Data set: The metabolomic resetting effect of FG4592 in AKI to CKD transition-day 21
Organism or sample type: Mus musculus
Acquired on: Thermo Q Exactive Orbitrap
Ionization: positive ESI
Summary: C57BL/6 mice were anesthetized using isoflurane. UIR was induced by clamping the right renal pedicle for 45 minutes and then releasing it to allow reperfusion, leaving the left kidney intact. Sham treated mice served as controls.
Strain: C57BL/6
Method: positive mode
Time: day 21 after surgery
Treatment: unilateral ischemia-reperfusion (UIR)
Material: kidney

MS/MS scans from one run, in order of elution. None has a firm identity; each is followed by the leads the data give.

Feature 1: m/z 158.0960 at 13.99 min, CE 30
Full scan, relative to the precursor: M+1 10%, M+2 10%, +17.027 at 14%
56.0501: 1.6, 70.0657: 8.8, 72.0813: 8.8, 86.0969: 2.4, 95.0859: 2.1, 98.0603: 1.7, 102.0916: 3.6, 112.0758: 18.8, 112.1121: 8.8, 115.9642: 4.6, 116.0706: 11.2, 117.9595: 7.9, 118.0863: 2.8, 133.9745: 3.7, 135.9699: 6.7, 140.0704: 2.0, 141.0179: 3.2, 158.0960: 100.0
Fragments with one fitting formula: 95.0859 C7H11+, 70.0657 C4H8N+.

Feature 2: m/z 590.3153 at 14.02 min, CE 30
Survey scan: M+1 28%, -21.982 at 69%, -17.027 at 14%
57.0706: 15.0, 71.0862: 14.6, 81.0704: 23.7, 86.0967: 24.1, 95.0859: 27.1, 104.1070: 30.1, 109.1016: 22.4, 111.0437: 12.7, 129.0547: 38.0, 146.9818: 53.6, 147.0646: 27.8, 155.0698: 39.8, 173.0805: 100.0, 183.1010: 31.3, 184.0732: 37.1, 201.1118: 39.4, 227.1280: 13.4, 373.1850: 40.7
Fragments with one fitting formula: 129.0547 C6H9O3+, 111.0437 C6H7O2+, 109.1016 C8H13+, 104.1070 C5H14NO+, 95.0859 C7H11+, 86.0967 C5H12N+, 81.0704 C6H9+, 71.0862 C5H11+.

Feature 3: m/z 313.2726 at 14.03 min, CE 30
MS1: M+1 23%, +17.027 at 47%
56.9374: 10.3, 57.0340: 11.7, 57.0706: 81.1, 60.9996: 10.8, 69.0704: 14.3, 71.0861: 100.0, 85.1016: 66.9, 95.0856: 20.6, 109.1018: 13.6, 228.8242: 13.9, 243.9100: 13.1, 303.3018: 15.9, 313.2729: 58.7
Probably MG 16:0, C19H38O4, as [M+H-H2O]+. Estimated probability 0.86.
Fragment ions: 57.0340 C3H5O+ | 57.0706 C4H9+ | 69.0704 C5H9+ | 71.0861 C5H11+ | 85.1016 C6H13+ | 95.0856 C7H11+ | 109.1018 C8H13+ | 313.2729 precursor
